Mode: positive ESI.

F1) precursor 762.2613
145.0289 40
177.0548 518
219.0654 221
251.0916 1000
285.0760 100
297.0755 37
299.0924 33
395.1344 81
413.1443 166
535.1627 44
Tentative composition C36H44NO17+. tR 11.4 min.
Annotated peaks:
413.1443: C19H25O10+
395.1344: C19H23O9+
285.0760: C16H13O5+
251.0916: C13H15O5+
219.0654: C12H11O4+
177.0548: C10H9O3+
145.0289: C9H5O2+

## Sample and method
Organism or sample type: Piper auritum
Instrument: Q Exactive
Sample: material: leaf
Data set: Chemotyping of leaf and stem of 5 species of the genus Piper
